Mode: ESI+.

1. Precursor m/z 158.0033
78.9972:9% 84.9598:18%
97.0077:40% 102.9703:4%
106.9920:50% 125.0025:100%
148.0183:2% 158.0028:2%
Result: Probably not a sample metabolite as such: calcium adduct ion, CaC6H4N3+. RT = 40 s

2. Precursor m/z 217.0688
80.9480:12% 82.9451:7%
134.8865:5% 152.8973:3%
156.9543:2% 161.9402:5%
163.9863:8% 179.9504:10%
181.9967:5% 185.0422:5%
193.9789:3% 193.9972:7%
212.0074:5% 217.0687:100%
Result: Likely inorganic or metal-containing ion. This scan alone may not settle the call. RT = 41 s

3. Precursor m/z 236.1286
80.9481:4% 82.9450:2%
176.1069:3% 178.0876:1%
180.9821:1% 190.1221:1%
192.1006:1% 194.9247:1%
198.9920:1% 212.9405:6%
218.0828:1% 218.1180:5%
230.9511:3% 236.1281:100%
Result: Ion formula probably C13H18NO3+. This scan alone may not settle the call. RT = 42 s

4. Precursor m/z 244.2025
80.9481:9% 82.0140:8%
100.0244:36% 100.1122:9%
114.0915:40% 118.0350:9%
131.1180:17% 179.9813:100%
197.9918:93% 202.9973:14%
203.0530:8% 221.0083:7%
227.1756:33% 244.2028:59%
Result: Ion formula probably C12H26N3O2+. This scan alone may not settle the call. Much of the strong signal is not assigned to this ion. RT = 42 s

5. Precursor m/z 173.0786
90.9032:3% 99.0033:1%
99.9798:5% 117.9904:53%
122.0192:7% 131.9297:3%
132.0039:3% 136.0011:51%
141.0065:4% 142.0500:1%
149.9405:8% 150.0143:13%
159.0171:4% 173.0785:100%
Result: Ion formula probably C6H14NaO4+. This spectrum alone may not be enough to confirm it. Much of the strong signal is not assigned to this ion. RT = 44 s

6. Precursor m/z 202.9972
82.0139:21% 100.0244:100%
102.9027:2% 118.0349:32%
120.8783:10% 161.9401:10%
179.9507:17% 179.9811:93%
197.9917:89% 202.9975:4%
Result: Probably not a sample metabolite as such: magnesium adduct ion, MgC4H7N2O4S+. RT = 44 s

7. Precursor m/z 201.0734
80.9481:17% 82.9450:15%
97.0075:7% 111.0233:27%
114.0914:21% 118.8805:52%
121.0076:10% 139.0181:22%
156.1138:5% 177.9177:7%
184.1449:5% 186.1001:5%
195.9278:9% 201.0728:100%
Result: Ion formula probably C7H14NaO5+. This spectrum alone may not be enough to confirm it. RT = 44 s

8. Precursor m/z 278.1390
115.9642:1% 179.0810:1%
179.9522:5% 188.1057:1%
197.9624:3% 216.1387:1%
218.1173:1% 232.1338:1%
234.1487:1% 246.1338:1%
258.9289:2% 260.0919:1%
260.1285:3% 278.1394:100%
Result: Composition C15H20NO4+; not identified further. This scan alone may not settle the call. RT = 46 s

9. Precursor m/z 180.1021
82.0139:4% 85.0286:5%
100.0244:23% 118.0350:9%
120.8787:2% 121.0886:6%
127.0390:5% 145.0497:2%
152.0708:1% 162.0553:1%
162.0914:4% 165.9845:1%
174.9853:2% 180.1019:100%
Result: Composition C10H14NO2+; not identified further. This scan alone may not settle the call. RT = 47 s

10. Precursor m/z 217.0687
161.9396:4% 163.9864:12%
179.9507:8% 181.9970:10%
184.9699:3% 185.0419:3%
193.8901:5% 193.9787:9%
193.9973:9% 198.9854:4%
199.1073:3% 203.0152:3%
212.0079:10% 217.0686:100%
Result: Ion formula probably C7H14NaO6+. This ion alone may not settle the call. RT = 48 s

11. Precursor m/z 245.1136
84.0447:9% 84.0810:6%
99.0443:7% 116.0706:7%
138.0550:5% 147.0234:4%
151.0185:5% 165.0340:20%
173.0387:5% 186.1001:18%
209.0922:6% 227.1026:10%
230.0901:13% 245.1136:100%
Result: Ion formula probably C10H17N2O5+. This scan alone may not settle the call. RT = 52 s.
Fragment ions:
84.0447 C4H6NO+ (C6H11NO4 lost)
84.0810 C5H10N+ (C5H7NO5 lost)
99.0443 C5H7O2+ (C5H10N2O3 lost)
116.0706 C5H10NO2+ (C5H7NO3 lost)
138.0550 C7H8NO2+ (C3H9NO3 lost)
209.0922 C10H13N2O3+ (2 H2O lost)
227.1026 C10H15N2O4+ (H2O lost)
230.0901 C9H14N2O5+•
245.1136 C10H17N2O5+ (precursor)

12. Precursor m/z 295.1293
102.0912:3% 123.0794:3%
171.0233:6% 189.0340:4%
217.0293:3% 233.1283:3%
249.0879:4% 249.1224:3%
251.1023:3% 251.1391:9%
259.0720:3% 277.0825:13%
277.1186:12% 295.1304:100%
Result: Composition C14H19N2O5+; not identified further. RT = 58 s.
Fragment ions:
102.0912 C5H12NO+ (C9H7NO4 lost)
233.1283 C13H17N2O2+ (CH2O3 lost)
249.0879 C12H13N2O4+ (C2H6O lost)
251.1023 C12H15N2O4+ (C2H4O lost)
251.1391 C13H19N2O3+ (CO2 lost)
277.1186 C14H17N2O4+ (H2O lost)
295.1304 C14H19N2O5+ (precursor)

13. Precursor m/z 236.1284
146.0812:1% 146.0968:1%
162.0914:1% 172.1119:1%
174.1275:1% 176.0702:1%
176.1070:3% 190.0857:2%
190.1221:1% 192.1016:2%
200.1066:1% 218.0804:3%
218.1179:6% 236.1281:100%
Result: Ion C13H18NO3+, likely [M+H]+ of C13H17NO3; structure open. RT = 66 s.
Fragment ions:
146.0812 C6H12NO3+ (C7H6 lost)
146.0968 C10H12N+ (C3H6O3 lost)
162.0914 C10H12NO+ (C3H6O2 lost)
172.1119 C12H14N+ (CH2O2 + H2O lost)
174.1275 C12H16N+ (CH2O3 lost)
176.0702 C10H10NO2+ (C3H8O lost)
176.1070 C11H14NO+ (C2H4O2 lost)
190.0857 C11H12NO2+ (C2H6O lost)
190.1221 C12H16NO+ (CH2O2 lost)
192.1016 C11H14NO2+ (C2H4O lost)
200.1066 C13H14NO+ (2 H2O lost)
218.1179 C13H16NO2+ (H2O lost)
236.1281 C13H18NO3+ (precursor)
Chance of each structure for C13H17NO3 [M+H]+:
Virosine B, O=C1C=C2CC3C(O)CC2(O1)C1CCCCN31 (17%)
O=C1C=C2CC(O)C3CC2(O1)C1CCCCN31 (4%)
O=C1C=C2C(O)CC3CC2(O1)C1CCCCN31 (3%)
something else (76%)

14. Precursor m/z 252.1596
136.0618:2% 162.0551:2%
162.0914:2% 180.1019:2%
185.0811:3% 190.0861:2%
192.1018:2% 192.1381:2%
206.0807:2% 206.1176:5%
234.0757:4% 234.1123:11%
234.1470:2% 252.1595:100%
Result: Ion formula probably C14H22NO3+. RT = 68 s

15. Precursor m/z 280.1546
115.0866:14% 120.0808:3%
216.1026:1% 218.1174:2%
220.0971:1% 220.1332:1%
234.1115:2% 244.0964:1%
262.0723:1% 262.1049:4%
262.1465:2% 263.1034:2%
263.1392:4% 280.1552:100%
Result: Ion formula probably C15H22NO4+. RT = 69 s

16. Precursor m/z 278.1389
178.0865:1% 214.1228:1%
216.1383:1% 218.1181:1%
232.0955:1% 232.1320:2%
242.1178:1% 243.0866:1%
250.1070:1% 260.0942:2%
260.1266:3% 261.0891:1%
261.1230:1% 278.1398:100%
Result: Composition C15H20NO4+; not identified further. This scan alone may not settle the call. RT = 69 s.
Fragment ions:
178.0865 C10H12NO2+ (C5H8O2 lost)
214.1228 C14H16NO+ (CH2O2 + H2O lost)
216.1383 C14H18NO+ (CH2O3 lost)
218.1181 C13H16NO2+ (C2H4O2 lost)
242.1178 C15H16NO2+ (2 H2O lost)
250.1070 C13H16NO4+ (C2H4 lost)
278.1398 C15H20NO4+ (precursor)

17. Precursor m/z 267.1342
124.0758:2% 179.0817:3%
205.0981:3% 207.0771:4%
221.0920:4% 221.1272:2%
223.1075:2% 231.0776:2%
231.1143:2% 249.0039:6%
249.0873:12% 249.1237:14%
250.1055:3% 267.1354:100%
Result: Ion formula probably C13H19N2O4+. RT = 69 s.
Fragment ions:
124.0758 C7H10NO+ (C6H9NO3 lost)
179.0817 C9H11N2O2+ (C4H8O2 lost)
205.0981 C11H13N2O2+ (C2H6O2 lost)
207.0771 C10H11N2O3+ (C3H8O lost)
221.0920 C11H13N2O3+ (C2H6O lost)
223.1075 C11H15N2O3+ (C2H4O lost)
249.1237 C13H17N2O3+ (H2O lost)
267.1354 C13H19N2O4+ (precursor)

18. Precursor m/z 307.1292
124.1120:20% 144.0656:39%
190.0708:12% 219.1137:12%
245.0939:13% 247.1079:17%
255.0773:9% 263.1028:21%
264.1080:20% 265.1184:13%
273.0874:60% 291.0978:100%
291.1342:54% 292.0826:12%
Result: Ion formula probably C15H19N2O5+. This scan alone may not settle the call. RT = 70 s.
Fragment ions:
124.1120 C8H14N+ (C7H5NO5 lost)
144.0656 C6H10NO3+ (C9H9NO2 lost)
190.0708 C7H12NO5+ (C8H7N lost)
219.1137 C12H15N2O2+ (C3H4O3 lost)
247.1079 C13H15N2O3+ (C2H4O2 lost)
255.0773 C14H11N2O3+ (CH8O2 lost)
263.1028 C13H15N2O4+ (C2H4O lost)
265.1184 C13H17N2O4+ (C2H2O lost)
273.0874 C14H13N2O4+ (CH6O lost)
291.0978 C14H15N2O5+ (CH4 lost)

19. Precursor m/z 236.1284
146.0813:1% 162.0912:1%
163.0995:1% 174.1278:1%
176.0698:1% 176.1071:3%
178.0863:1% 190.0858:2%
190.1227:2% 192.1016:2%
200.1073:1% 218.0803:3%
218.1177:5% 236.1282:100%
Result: Ion C13H18NO3+, likely [M+H]+ of C13H17NO3; structure open. RT = 71 s.
Fragment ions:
146.0813 C6H12NO3+ (C7H6 lost)
162.0912 C10H12NO+ (C3H6O2 lost)
163.0995 C10H13NO+•
174.1278 C12H16N+ (CH2O3 lost)
176.0698 C10H10NO2+ (C3H8O lost)
176.1071 C11H14NO+ (C2H4O2 lost)
178.0863 C10H12NO2+ (C3H6O lost)
190.0858 C11H12NO2+ (C2H6O lost)
190.1227 C12H16NO+ (CH2O2 lost)
192.1016 C11H14NO2+ (C2H4O lost)
200.1073 C13H14NO+ (2 H2O lost)
218.1177 C13H16NO2+ (H2O lost)
236.1282 C13H18NO3+ (precursor)
Chance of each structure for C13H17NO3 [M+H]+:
Virosine B, O=C1C=C2CC3C(O)CC2(O1)C1CCCCN31 (17%)
O=C1C=C2CC(O)C3CC2(O1)C1CCCCN31 (4%)
O=C1C=C2C(O)CC3CC2(O1)C1CCCCN31 (3%)
something else (76%)

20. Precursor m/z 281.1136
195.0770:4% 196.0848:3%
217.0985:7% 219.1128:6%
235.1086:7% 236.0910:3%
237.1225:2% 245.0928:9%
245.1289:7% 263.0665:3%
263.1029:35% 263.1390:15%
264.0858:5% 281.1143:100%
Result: Composition C13H17N2O5+; not identified further. This scan alone may not settle the call. RT = 74 s.
Fragment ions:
195.0770 C9H11N2O3+ (C4H6O2 lost)
219.1128 C12H15N2O2+ (CH2O3 lost)
235.1086 C12H15N2O3+ (CH2O2 lost)
236.0910 C12H14NO4+ (CH3NO lost)
245.0928 C13H13N2O3+ (2 H2O lost)
263.1029 C13H15N2O4+ (H2O lost)
264.0858 C13H14NO5+ (NH3 lost)
281.1143 C13H17N2O5+ (precursor)

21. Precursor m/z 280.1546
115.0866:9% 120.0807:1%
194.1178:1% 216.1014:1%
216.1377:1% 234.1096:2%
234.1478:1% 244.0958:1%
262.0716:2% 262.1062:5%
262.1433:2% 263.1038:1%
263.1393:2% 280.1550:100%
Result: Ion formula probably C15H22NO4+. RT = 75 s

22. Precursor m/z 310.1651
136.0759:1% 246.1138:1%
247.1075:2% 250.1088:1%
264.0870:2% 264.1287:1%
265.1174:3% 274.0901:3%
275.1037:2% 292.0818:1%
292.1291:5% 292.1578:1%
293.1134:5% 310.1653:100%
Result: Ion formula probably C16H24NO5+. This ion alone may not settle the call. RT = 77 s

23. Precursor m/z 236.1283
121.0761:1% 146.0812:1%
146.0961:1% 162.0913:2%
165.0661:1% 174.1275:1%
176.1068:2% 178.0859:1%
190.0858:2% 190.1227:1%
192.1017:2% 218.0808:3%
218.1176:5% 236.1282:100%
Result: Ion C13H18NO3+, likely [M+H]+ of C13H17NO3; structure open. RT = 77 s.
Fragment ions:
146.0812 C6H12NO3+ (C7H6 lost)
146.0961 C10H12N+ (C3H6O3 lost)
162.0913 C10H12NO+ (C3H6O2 lost)
174.1275 C12H16N+ (CH2O3 lost)
176.1068 C11H14NO+ (C2H4O2 lost)
178.0859 C10H12NO2+ (C3H6O lost)
190.0858 C11H12NO2+ (C2H6O lost)
190.1227 C12H16NO+ (CH2O2 lost)
192.1017 C11H14NO2+ (C2H4O lost)
218.1176 C13H16NO2+ (H2O lost)
236.1282 C13H18NO3+ (precursor)
Chance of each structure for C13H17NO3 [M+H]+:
Virosine B, O=C1C=C2CC3C(O)CC2(O1)C1CCCCN31 (8%)
O=C1C=C2CC(O)C3CC2(O1)C1CCCCN31 (4%)
O=C1C=C2C(O)CC3CC2(O1)C1CCCCN31 (3%)
something else (85%)

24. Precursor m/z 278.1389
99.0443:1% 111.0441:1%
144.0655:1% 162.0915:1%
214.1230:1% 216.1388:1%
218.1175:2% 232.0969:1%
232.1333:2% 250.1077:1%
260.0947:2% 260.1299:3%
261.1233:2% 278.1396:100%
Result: Ion formula probably C15H20NO4+. RT = 78 s.
Fragment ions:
99.0443 C5H7O2+ (C10H13NO2 lost)
111.0441 C6H7O2+ (C9H13NO2 lost)
144.0655 C6H10NO3+ (C9H10O lost)
162.0915 C10H12NO+ (C5H8O3 lost)
214.1230 C14H16NO+ (CH2O2 + H2O lost)
216.1388 C14H18NO+ (CH2O3 lost)
218.1175 C13H16NO2+ (C2H4O2 lost)
232.0969 C13H14NO3+ (C2H6O lost)
232.1333 C14H18NO2+ (CH2O2 lost)
250.1077 C13H16NO4+ (C2H4 lost)
278.1396 C15H20NO4+ (precursor)

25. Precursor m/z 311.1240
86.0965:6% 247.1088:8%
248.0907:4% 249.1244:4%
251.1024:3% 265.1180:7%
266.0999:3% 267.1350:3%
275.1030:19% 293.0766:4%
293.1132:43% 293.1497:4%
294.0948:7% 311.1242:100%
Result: Ion C14H19N2O6+, likely [M+H]+ of C14H18N2O6; structure open. RT = 79 s.
Fragment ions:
86.0965 C5H12N+
247.1088 C13H15N2O3+ (CH2O2 + H2O lost)
249.1244 C13H17N2O3+ (CH2O3 lost)
251.1024 C12H15N2O4+ (C2H4O2 lost)
265.1180 C13H17N2O4+ (CH2O2 lost)
267.1350 C13H19N2O4+ (CO2 lost)
275.1030 C14H15N2O4+ (2 H2O lost)
293.1132 C14H17N2O5+ (H2O lost)
311.1242 C14H19N2O6+ (precursor)

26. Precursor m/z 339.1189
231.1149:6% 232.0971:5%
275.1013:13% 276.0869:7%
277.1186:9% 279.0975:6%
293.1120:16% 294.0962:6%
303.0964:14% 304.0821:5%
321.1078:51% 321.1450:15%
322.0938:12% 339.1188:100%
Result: Ion C15H19N2O7+, likely [M+H]+ of C15H18N2O7; structure open. RT = 79 s

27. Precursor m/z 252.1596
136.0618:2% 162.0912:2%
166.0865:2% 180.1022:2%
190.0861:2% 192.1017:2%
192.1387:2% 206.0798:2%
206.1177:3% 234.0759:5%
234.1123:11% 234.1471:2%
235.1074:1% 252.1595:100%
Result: Ion formula probably C14H22NO3+. RT = 80 s

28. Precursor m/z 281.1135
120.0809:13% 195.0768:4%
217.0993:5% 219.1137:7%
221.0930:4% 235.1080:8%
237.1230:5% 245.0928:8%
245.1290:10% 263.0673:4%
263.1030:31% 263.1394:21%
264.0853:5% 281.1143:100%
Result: Ion C13H17N2O5+, likely [M+H]+ of C13H16N2O5; structure open. RT = 81 s.
Fragment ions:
120.0809 C8H10N+ (C5H7NO5 lost)
195.0768 C9H11N2O3+ (C4H6O2 lost)
219.1137 C12H15N2O2+ (CH2O3 lost)
221.0930 C11H13N2O3+ (C2H4O2 lost)
235.1080 C12H15N2O3+ (CH2O2 lost)
237.1230 C12H17N2O3+ (CO2 lost)
245.0928 C13H13N2O3+ (2 H2O lost)
263.1030 C13H15N2O4+ (H2O lost)
281.1143 C13H17N2O5+ (precursor)

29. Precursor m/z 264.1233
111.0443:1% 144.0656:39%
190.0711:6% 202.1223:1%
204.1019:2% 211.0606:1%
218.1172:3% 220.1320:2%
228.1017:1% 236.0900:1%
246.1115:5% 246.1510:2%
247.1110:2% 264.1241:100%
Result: Ion C14H18NO4+, likely [M+H]+ of C14H17NO4; structure open. RT = 83 s.
Fragment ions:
144.0656 C6H10NO3+ (C8H8O lost)
204.1019 C12H14NO2+ (C2H4O2 lost)
218.1172 C13H16NO2+ (CH2O2 lost)
264.1241 C14H18NO4+ (precursor)
Chance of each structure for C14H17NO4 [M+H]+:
2-morpholin-4-yl-4-oxo-4-phenylbutanoic acid, O=C(CC(C(=O)O)N1CCOCC1)c1ccccc1 (31%)
something else (69%)

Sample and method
Source given for the study: environmental samples
MS platform: Q Exactive
Extract: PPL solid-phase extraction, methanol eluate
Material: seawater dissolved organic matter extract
Time: initial
Setting: dark incubation experiment
Data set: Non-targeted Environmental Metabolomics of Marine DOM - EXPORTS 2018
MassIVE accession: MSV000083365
